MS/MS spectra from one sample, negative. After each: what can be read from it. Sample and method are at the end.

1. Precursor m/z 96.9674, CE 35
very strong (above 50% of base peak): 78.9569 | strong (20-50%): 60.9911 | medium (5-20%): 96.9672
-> Reads as inorganic or metal-containing ion. RT 8.0 min.

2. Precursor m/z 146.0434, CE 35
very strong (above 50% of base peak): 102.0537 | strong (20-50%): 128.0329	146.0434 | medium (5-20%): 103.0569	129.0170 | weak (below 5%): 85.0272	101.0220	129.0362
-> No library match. Formula: undetermined. Mass differences fit H2O to 128.0329, CO2 to 102.0537. RT 7.9 min.

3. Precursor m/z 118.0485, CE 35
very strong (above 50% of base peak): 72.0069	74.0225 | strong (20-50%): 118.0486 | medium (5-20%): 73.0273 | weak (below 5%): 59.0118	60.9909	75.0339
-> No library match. Formula: undetermined. Mass differences fit CH3NO to 73.0273, C2H6O to 72.0069. RT 8.0 min.

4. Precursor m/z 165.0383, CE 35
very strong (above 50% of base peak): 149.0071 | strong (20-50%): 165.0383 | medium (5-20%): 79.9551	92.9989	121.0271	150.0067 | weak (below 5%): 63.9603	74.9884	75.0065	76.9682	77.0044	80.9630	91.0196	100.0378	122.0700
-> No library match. Candidate ion formulas, none certain: C9H9OS- (score 0.19, explains 34%). RT 7.6 min.

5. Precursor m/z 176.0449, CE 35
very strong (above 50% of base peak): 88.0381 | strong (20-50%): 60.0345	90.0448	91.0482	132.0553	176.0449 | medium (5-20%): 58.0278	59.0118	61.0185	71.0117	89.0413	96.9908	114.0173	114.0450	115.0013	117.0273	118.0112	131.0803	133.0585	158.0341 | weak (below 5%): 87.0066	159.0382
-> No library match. Formula: undetermined. Mass differences fit CO2 to 132.0553, C3H2O3 to 90.0448. RT 7.5 min.

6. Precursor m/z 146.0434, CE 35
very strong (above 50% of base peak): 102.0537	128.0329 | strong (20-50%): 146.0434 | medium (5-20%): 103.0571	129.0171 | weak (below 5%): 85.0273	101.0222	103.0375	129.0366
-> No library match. Formula: undetermined. Mass differences fit NH3 to 129.0171, H2O to 128.0329, CO2 to 102.0537. RT 8.1 min.

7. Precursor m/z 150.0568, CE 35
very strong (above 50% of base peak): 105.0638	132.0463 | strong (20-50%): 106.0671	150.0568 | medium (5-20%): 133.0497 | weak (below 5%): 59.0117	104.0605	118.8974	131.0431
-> Tentative composition C8H8NO2-. RT 7.7 min.

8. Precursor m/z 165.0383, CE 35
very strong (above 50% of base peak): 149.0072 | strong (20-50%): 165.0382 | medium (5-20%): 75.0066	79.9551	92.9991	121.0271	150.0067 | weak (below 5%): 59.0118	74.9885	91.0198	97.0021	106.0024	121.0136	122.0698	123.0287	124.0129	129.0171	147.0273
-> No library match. Candidate ion formulas, none certain: C9H9OS- (score 0.49, explains 32%). RT 7.7 min.

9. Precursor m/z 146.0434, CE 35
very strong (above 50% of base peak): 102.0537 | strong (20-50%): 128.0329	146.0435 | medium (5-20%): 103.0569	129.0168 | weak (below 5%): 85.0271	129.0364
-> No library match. Formula: undetermined. Mass differences fit H2O to 128.0329, CO2 to 102.0537. RT 7.8 min.

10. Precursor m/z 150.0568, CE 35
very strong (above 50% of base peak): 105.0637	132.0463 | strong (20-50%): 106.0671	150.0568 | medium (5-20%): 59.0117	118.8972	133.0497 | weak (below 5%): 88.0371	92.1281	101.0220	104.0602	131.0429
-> Tentative composition C8H8NO2-. RT 7.5 min.

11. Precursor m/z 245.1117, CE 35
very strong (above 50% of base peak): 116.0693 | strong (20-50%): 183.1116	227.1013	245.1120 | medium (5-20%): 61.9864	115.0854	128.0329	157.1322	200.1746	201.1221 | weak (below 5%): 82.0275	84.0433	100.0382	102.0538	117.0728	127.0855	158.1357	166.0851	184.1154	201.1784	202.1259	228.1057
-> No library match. Formula: undetermined. Mass differences fit H2O to 227.1013, CO2 to 201.1221, C5H7NO3 to 116.0693. RT 8.1 min.

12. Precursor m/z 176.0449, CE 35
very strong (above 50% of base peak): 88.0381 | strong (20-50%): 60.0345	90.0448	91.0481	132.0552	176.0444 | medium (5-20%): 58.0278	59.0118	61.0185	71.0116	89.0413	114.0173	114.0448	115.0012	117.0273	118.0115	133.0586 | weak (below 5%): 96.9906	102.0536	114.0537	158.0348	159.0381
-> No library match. Formula: undetermined. Mass differences fit CO2 to 132.0552, C3H2O3 to 90.0448. RT 7.8 min.

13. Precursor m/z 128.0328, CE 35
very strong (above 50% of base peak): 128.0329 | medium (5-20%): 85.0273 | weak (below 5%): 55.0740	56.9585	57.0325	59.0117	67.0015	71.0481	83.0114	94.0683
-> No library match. Formula: undetermined. Mass differences fit HNCO to 85.0273, CH3NO to 83.0114. RT 7.5 min.

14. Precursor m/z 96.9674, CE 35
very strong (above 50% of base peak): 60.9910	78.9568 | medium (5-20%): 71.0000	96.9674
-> Reads as inorganic or metal-containing ion. This scan alone may not settle the call. RT 7.5 min.

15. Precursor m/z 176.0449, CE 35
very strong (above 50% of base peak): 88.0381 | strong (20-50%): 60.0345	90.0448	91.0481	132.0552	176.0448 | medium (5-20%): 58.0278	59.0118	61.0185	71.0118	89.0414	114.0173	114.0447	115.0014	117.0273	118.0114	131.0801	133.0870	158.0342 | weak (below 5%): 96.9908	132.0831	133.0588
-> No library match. Formula: undetermined. Mass differences fit CO2 to 132.0552, C3H2O3 to 90.0448. RT 7.7 min.

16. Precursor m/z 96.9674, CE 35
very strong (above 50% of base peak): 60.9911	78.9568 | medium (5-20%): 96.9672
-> Reads as inorganic or metal-containing ion. This scan alone may not settle the call. RT 7.6 min.

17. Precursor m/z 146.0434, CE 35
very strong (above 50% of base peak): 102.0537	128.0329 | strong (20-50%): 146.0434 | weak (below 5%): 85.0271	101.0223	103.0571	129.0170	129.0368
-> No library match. Formula: undetermined. Mass differences fit H2O to 128.0329, CO2 to 102.0537. RT 7.6 min.

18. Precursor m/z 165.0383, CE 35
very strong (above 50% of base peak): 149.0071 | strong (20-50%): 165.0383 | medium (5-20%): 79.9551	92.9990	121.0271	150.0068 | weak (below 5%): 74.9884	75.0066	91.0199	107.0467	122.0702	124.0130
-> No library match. Candidate ion formulas, none certain: C9H9OS- (score 0.20, explains 37%). RT 7.9 min.

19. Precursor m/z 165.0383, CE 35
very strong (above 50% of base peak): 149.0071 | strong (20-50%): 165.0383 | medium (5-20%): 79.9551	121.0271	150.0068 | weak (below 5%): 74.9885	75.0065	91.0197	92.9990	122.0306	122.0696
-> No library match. Candidate ion formulas, none certain: C9H9OS- (score 0.26, explains 39%). RT 8.2 min.

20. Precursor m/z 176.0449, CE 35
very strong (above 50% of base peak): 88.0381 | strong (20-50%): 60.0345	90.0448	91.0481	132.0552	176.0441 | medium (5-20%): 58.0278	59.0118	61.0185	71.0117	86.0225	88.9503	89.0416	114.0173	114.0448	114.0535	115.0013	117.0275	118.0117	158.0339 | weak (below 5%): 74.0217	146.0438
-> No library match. Formula: undetermined. Mass differences fit CO2 to 132.0552, C3H2O3 to 90.0448. RT 8.0 min.

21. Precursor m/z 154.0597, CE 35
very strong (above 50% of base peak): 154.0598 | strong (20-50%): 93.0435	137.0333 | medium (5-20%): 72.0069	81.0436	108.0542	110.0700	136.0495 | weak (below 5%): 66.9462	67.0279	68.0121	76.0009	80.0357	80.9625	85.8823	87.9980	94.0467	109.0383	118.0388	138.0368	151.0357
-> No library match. Formula: undetermined. Mass differences fit NH3 to 137.0333, H2O to 136.0495, CO2 to 110.0700, CH2O2 to 108.0542. RT 8.2 min.

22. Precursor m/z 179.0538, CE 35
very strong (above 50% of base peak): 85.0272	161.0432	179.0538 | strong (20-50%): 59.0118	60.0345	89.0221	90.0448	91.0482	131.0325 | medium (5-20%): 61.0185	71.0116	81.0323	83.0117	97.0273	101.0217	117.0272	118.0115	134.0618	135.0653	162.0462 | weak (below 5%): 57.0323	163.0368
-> Possibly a dimer of the ion at 89.0221. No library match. Formula: undetermined. Mass differences fit H2O to 161.0432, CO2 to 135.0653. RT 7.6 min.

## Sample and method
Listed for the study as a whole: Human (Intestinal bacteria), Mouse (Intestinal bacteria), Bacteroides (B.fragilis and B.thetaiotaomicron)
MS platform: Thermo Q-Exactive HF
Study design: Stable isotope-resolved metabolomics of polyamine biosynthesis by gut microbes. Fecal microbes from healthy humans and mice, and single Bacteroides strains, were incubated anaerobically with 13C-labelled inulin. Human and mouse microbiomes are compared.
Sample: time: 24 h; material: microbial cells; method: HILIC-HRMS; treatment: 13C-labelled inulin tracer
Data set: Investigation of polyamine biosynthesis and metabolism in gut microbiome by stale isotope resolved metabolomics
